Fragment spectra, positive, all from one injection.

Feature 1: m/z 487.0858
115.8415=3;
184.7963=3;
185.0423=13 "C6H10NaO5+";
277.0489=5 "C17H9O4+";
284.7578=3;
295.0595=62 "C17H11O5+ (C4H9NaO7 lost)";
324.0247=7 "C15H9NaO7+•";
325.0323=26 "C15H10NaO7+ (C6H10O5 lost)";
325.1611=5;
325.1953=3;
334.8118=5;
334.8474=6;
402.3477=3;
487.0847=100 "precursor"
Call: [M+Na]+ of C21H20O12; probably Hyperoside, O=c1c(OC2OC(CO)C(O)C(O)C2O)c(-c2ccc(O)c(O)c2)oc2cc(O)cc(O)c12 or a near isomer. Likely class: Flavonoids. Retention time: 4.6 min.
Possible structures for C21H20O12 [M+Na]+ (probability): Hyperoside, O=c1c(OC2OC(CO)C(O)C(O)C2O)c(-c2ccc(O)c(O)c2)oc2cc(O)cc(O)c12, p=16%; Isoquercitroside, O=c1c(OC2OC(C(O)CO)C(O)C2O)c(-c2ccc(O)c(O)c2)oc2cc(O)cc(O)c12, p=8%; O=c1c(OC2OC(CO)C(O)C(O)C2O)c(-c2ccc(O)cc2)oc2cc(O)c(O)c(O)c12, p=3%; something else, p=73%

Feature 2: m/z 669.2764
92.1100=5;
134.0036=4;
235.1079=9;
263.1024=13;
305.1132=58;
333.8754=6;
396.1564=21 "C23H24O6+•";
398.0441=5;
414.1654=90 "C23H26O7+•";
426.2026=32 "C25H30O6+•";
430.1616=13 "C23H26O8+•";
432.1765=6;
444.2128=10 "C25H32O7+•";
447.1285=7 "C22H23O10+";
452.1864=8;
466.1631=7;
470.1884=5;
483.1920=7;
500.1645=17;
507.0562=19;
549.4901=5;
562.2538=12;
565.2274=10 "C28H37O12+ (C4H8O3 lost)";
580.2622=38;
621.2560=16 "C31H41O13+ (CH4O2 lost)";
624.2523=6;
651.2656=17 "C32H43O14+ (H2O lost)";
669.2752=100 "precursor"
Call: Best ion formula, uncertain: C32H45O15+. This scan alone may not settle the call. Retention time: 4.6 min.

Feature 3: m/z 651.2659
408.1905=3 "C23H26N3O4+";
452.1808=22 "C24H26N3O6+ (C9H13NO4 lost)";
482.1925=8 "C25H28N3O7+ (C8H11NO3 lost)";
621.2549=59 "C32H37N4O9+ (CH2O lost)";
651.2648=100 "precursor"
Call: Best ion formula, uncertain: C33H39N4O10+. This scan alone may not settle the call. Retention time: 4.6 min.

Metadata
Species: Dryopteris
MS platform: Orbitrap Fusion
Material: leaf
Setting: botanical garden, adult live plants
Study: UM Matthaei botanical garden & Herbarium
Keywords: Plant peptides
